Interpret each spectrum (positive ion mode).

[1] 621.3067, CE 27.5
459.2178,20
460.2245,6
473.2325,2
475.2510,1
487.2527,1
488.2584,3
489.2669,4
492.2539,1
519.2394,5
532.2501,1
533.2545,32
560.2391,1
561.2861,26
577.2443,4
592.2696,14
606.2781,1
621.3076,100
Ion C37H41N4O5+, likely [M+H]+ of C37H40N4O5; structure open. Class: Tetrapyrroles and derivatives.
Candidates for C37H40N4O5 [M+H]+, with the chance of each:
- 0.14 CCC1=C(C)C2=NC1=CC1=C(C)C3=C(O)CC(=C4NC(=CC5=NC(=C2)C(C=CCOC(C)=O)=C5C)C(C)C4CCC(=O)OC)C3=N1
- 0.12 C=Cc1c(C)c2cc3nc(c4c5[nH]c(cc6nc(cc1[nH]2)C(C)=C6CC)c(C)c5C(=C)C4(O)C(=O)OC)C(CCC(=O)OCC)C3
- 0.05 C=CC1=C(C)C2=NC1=CC1=NC(=CC3=C(C)C4=C(O)C(C(=O)OC)C(=C5NC(=C2)C(C)C5(C)CCC(=O)OC)C4=N3)C(CC)=C1C
- 0.69 not listed
Assigned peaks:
- 460.2245 = C27H30N3O4+
- 488.2584 = C34H34NO2+
- 519.2394 = C32H31N4O3+
- 532.2501 = C35H34NO4+
- 533.2545 = C33H33N4O3+
- 561.2861 = C35H37N4O3+
- 577.2443 = C34H33N4O5+
- 592.2696 = C35H36N4O5+•
- 621.3076 = C37H41N4O5+ (precursor)

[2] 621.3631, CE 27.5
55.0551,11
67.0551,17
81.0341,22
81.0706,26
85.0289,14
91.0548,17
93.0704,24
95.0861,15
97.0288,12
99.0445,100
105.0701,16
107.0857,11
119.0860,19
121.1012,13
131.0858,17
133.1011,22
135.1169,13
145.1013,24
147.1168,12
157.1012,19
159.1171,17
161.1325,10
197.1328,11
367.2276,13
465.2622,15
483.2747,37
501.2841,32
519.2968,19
Ion formula probably C34H53O10+.
Assigned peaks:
- 55.0551 = C4H7+
- 67.0551 = C5H7+
- 81.0341 = C5H5O+
- 81.0706 = C6H9+
- 85.0289 = C4H5O2+
- 91.0548 = C7H7+
- 93.0704 = C7H9+
- 95.0861 = C7H11+
- 97.0288 = C5H5O2+
- 99.0445 = C5H7O2+
- 105.0701 = C8H9+
- 107.0857 = C8H11+
- 119.0860 = C9H11+
- 121.1012 = C9H13+
- 131.0858 = C10H11+
- 133.1011 = C10H13+
- 135.1169 = C10H15+
- 145.1013 = C11H13+
- 147.1168 = C11H15+
- 157.1012 = C12H13+
- 159.1171 = C12H15+
- 161.1325 = C12H17+
- 197.1328 = C15H17+
- 367.2276 = C24H31O3+
- 501.2841 = C29H41O7+
- 519.2968 = C29H43O8+

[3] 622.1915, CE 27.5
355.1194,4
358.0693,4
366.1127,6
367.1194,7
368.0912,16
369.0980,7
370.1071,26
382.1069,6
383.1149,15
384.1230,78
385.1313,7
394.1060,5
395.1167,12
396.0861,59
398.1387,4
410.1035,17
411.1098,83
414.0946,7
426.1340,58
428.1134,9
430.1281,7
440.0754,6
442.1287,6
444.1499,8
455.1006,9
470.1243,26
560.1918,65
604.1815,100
Precursor loses H2O to 604.1815. Ranked ion formulas (unconfirmed): C32H32NO12+ (score 0.82, explains 100%). The first would be C32H31NO12 as [M+H]+. Assuming C32H32NO12+: peaks explained: 604.1815 C32H30NO11+, 560.1918 C31H30NO9+, 470.1243 C27H20NO7+, 442.1287 C26H20NO6+, 430.1281 C25H20NO6+, 428.1134 C25H18NO6+, 426.1340 C26H20NO5+, 410.1035 C25H16NO5+, 398.1387 C25H20NO4+, 396.0861 C24H14NO5+, 394.1060 C25H16NO4+, 384.1230 C24H18NO4+, 382.1069 C24H16NO4+, 370.1071 C23H16NO4+, 369.0980 C20H17O7+, 368.0912 C23H14NO4+, 367.1194 C21H19O6+, 366.1127 C24H16NO3+, 355.1194 C20H19O6+.

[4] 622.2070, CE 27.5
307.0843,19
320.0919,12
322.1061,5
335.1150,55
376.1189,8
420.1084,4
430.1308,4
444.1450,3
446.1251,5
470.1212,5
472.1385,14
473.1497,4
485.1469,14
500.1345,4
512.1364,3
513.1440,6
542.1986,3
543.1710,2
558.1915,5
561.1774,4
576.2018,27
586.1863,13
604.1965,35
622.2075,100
Precursor loses H2O to 604.1965, 2 H2O to 586.1863, CH2O2 to 576.2018.

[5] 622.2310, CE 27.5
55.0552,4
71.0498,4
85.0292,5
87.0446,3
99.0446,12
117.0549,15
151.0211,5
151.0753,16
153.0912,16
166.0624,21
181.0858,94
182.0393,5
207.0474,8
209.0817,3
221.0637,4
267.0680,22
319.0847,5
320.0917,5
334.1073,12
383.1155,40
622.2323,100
Fragments with one fitting formula: 117.0549 C5H9O3+, 99.0446 C5H7O2+, 85.0292 C4H5O2+. Ranked ion formulas (unconfirmed): C30H40NO11S+ (score 0.43, explains 97%).

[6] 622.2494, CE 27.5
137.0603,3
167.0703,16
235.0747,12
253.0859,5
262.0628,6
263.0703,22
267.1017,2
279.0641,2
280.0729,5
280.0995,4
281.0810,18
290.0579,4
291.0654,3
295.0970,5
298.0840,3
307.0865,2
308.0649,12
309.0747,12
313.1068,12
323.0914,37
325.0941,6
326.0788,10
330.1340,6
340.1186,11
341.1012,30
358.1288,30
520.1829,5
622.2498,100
Ranked ion formulas (unconfirmed): C30H40NO13+ (score 0.74, explains 92%). Assuming C30H40NO13+: peaks explained: 520.1829 C25H30NO11+, 358.1288 C19H20NO6+, 341.1012 C19H17O6+, 340.1186 C19H18NO5+, 330.1340 C18H20NO5+, 323.0914 C19H15O5+, 313.1068 C18H17O5+, 309.0747 C18H13O5+, 307.0865 C8H19O12+, 295.0970 C18H15O4+, 291.0654 C18H11O4+, 281.0810 C17H13O4+, 267.1017 C17H15O3+, 263.0703 C17H11O3+, 253.0859 C16H13O3+, 235.0747 C16H11O2+, 167.0703 C9H11O3+, 137.0603 C8H9O2+.

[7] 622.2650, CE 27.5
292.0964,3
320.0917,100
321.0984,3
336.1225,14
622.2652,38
Ranked ion formulas (unconfirmed): C34H40NO10+ (score 0.49, explains 100%).

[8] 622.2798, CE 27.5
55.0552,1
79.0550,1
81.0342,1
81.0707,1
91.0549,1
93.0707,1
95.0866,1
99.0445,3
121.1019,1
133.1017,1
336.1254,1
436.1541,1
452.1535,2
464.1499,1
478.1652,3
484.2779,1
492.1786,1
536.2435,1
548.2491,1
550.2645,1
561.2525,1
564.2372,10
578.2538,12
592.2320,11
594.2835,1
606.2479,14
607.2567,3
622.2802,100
Fragments with one fitting formula: 133.1017 C10H13+, 121.1019 C9H13+, 99.0445 C5H7O2+, 91.0549 C7H7+.

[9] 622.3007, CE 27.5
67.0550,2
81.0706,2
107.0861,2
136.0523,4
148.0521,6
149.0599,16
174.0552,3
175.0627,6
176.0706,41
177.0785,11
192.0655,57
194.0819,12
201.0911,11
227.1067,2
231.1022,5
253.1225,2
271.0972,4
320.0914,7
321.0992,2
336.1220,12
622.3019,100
Ranked ion formulas (unconfirmed): C35H44NO9+ (score 0.43, explains 98%).

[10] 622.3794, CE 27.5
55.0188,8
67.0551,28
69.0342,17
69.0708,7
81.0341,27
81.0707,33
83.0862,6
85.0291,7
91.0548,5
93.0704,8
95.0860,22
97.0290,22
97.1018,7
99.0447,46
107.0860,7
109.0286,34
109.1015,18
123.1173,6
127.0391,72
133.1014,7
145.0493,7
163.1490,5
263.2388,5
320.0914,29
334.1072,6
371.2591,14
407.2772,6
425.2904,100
[M+NH4]+ of C30H52O12; a weak lead is CCCCCC=CCC=CCCCCCCCC(=O)OCC1OC(OC2OC(CO)C(O)C(O)C2O)C(O)C(O)C1O or something close to it.
Candidates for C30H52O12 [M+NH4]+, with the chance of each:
- 0.06 CCCCCC=CCC=CCCCCCCCC(=O)OCC1(OC2OC(CO)C(O)C(O)C2O)OC(CO)C(O)C1O
- 0.06 CCCCCC=CCC=CCCCCCCCC(=O)OCC1OC(OC2(CO)OC(CO)C(O)C2O)C(O)C(O)C1O
- 0.03 CCCCCC=CCC=CCCCCCCCC(=O)OCC1OC(CO)(OC2OC(CO)C(O)C(O)C2O)C(O)C1O
- 0.03 CCCCCC=CCC=CCCCCCCCC(=O)OCC1OC(OC2OC(CO)C(O)C(O)C2O)C(O)C(O)C1O
- 0.82 not listed
Assigned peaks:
- 55.0188 = C3H3O+
- 67.0551 = C5H7+
- 69.0342 = C4H5O+
- 69.0708 = C5H9+
- 81.0341 = C5H5O+
- 81.0707 = C6H9+
- 83.0862 = C6H11+
- 85.0291 = C4H5O2+
- 91.0548 = C7H7+
- 93.0704 = C7H9+
- 95.0860 = C7H11+
- 97.0290 = C5H5O2+
- 97.1018 = C7H13+
- 99.0447 = C5H7O2+
- 107.0860 = C8H11+
- 109.0286 = C6H5O2+
- 109.1015 = C8H13+
- 123.1173 = C9H15+
- 127.0391 = C6H7O3+
- 133.1014 = C10H13+
- 145.0493 = C6H9O4+
- 163.1490 = C12H19+
- 425.2904 = C24H41O6+

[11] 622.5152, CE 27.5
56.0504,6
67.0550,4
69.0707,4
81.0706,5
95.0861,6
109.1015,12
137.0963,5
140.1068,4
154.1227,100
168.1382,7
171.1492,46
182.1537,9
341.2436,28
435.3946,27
Fragments with one fitting formula: 171.1492 C9H19N2O+, 168.1382 C10H18NO+, 154.1227 C9H16NO+, 137.0963 C9H13O+, 109.1015 C8H13+, 95.0861 C7H11+, 81.0706 C6H9+. Ranked ion formulas (unconfirmed): C36H68N3O5+ (score 0.40, explains 90%).

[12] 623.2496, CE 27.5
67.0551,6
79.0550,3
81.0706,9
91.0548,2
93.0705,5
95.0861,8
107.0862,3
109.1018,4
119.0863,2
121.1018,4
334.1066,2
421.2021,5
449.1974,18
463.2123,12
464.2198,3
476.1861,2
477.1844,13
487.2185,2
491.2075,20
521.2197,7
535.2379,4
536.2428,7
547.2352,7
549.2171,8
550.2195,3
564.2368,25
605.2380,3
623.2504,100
Precursor loses H2O to 605.2380, C5H8O4 to 491.2075. Fragments with one fitting formula: 121.1018 C9H13+, 109.1018 C8H13+, 107.0862 C8H11+, 95.0861 C7H11+, 93.0705 C7H9+, 91.0548 C7H7+, 81.0706 C6H9+. Ranked ion formulas (unconfirmed): C35H35N4O7+ (score 0.18, explains 95%).

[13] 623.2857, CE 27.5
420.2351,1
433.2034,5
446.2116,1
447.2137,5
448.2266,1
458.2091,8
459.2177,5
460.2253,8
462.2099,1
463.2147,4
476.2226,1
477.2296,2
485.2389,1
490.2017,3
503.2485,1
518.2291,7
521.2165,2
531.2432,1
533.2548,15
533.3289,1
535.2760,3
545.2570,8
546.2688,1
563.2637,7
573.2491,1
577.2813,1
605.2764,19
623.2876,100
Ion formula probably C36H39N4O6+. Class: Tetrapyrroles and derivatives.
Assigned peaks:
- 433.2034 = C28H25N4O+
- 446.2116 = C31H28NO2+
- 447.2137 = C26H29N3O4+•
- 448.2266 = C31H30NO2+
- 476.2226 = C32H30NO3+
- 477.2296 = C30H29N4O2+
- 485.2389 = C25H33N4O6+
- 490.2017 = C32H28NO4+
- 518.2291 = C29H32N3O6+
- 521.2165 = C31H29N4O4+
- 533.2548 = C33H33N4O3+
- 563.2637 = C34H35N4O4+
- 573.2491 = C35H33N4O4+
- 577.2813 = C35H37N4O4+
- 605.2764 = C36H37N4O5+
- 623.2876 = C36H39N4O6+ (precursor)

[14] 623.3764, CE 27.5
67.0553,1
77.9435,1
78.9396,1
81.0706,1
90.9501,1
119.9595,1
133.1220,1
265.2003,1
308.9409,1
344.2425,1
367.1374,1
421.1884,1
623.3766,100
Ion formula probably C32H56NaO10+.

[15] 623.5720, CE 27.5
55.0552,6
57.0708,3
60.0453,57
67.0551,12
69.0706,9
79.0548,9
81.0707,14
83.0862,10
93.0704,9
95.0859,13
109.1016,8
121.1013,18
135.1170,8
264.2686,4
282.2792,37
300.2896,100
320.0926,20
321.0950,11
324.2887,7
Likely the lipid Cer 38:3;O3 (C38H71NO4, [M+NH4]+).
Assigned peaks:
- 55.0552 = C4H7+
- 60.0453 = C2H6NO+
- 67.0551 = C5H7+
- 69.0706 = C5H9+
- 79.0548 = C6H7+
- 81.0707 = C6H9+
- 83.0862 = C6H11+
- 93.0704 = C7H9+
- 95.0859 = C7H11+
- 109.1016 = C8H13+
- 121.1013 = C9H13+
- 135.1170 = C10H15+
- 282.2792 = C18H36NO+
- 300.2896 = C18H38NO2+
- 324.2887 = C20H38NO2+

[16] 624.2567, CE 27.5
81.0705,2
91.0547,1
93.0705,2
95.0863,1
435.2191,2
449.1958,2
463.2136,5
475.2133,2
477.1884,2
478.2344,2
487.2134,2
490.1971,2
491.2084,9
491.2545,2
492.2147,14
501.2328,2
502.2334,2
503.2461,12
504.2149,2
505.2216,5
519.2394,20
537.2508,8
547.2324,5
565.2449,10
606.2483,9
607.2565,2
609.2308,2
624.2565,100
Precursor loses H2O to 606.2483, C5H8O4 to 492.2147. Ranked ion formulas (unconfirmed): C35H39NNaO8+ (score 0.63, explains 100%); C37H38NO8+ (score 0.25, explains 97%). The first would be C35H39NO8 as [M+Na]+. Assuming C35H39NNaO8+: assigned ions: 606.2483 C35H37NNaO7+, 519.2394 C31H35O7+, 504.2149 C31H31NNaO4+, 492.2147 C30H31NNaO4+, 491.2545 C32H36NaO3+, 491.2084 C29H31O7+, 487.2134 C30H31O6+, 478.2344 C30H33NNaO3+, 477.1884 C26H30NaO7+, 475.2133 C29H31O6+, 463.2136 C28H31O6+, 449.1958 C27H29O6+, 95.0863 C7H11+, 93.0705 C7H9+, 91.0547 C7H7+, 81.0705 C6H9+.

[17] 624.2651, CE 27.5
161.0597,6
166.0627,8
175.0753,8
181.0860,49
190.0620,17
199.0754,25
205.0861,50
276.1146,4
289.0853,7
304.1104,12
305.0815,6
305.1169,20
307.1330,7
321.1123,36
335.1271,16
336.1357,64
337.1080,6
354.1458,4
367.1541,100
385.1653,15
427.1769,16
[M+NH4]+ of C30H38O13; a weak lead is Woorenoside II, COc1cc(C2Oc3c(OC)cc(C=CCOC4OC(CO)C(O)C(O)C4O)cc3C2COC(C)=O)cc(OC)c1OC or something close to it. Class: 2-arylbenzofuran flavonoids.
Candidates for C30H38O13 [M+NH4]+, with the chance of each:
- 0.63 Woorenoside II, COc1cc(C2Oc3c(OC)cc(C=CCOC4OC(CO)C(O)C(O)C4O)cc3C2COC(C)=O)cc(OC)c1OC
- 0.37 not listed
Assigned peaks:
- 161.0597 = C10H9O2+
- 175.0753 = C11H11O2+
- 181.0860 = C10H13O3+
- 190.0620 = C11H10O3+•
- 199.0754 = C13H11O2+
- 205.0861 = C12H13O3+
- 289.0853 = C19H13O3+
- 304.1104 = C20H16O3+•
- 305.0815 = C19H13O4+
- 305.1169 = C20H17O3+
- 307.1330 = C20H19O3+
- 321.1123 = C20H17O4+
- 335.1271 = C21H19O4+
- 336.1357 = C21H20O4+•
- 337.1080 = C20H17O5+
- 367.1541 = C22H23O5+
- 385.1653 = C22H25O6+
- 427.1769 = C24H27O7+

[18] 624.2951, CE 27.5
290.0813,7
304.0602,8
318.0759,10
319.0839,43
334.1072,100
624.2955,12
Ranked ion formulas (unconfirmed): C38H42NO7+ (score 0.58, explains 100%). The first would be C38H41NO7 as [M+H]+. Assuming C38H42NO7+: peaks explained: 334.1072 C20H16NO4+, 318.0759 C19H12NO4+, 304.0602 C18H10NO4+, 290.0813 C18H12NO3+.

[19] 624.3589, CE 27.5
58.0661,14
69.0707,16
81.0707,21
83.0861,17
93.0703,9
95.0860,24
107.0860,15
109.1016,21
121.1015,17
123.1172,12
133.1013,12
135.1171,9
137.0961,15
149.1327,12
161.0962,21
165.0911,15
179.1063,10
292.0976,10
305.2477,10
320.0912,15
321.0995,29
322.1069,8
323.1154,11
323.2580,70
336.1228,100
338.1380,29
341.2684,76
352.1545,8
Fragments with one fitting formula: 149.1327 C11H17+, 137.0961 C9H13O+, 135.1171 C10H15+, 133.1013 C10H13+, 123.1172 C9H15+, 121.1015 C9H13+, 109.1016 C8H13+, 107.0860 C8H11+, 95.0860 C7H11+, 93.0703 C7H9+, 83.0861 C6H11+.

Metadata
Source given for the study: Coptis chinensis
MS platform: Q Exactive
Project: Reference metabolome of Coptis chinensis, several tissues, redundant spectra removed
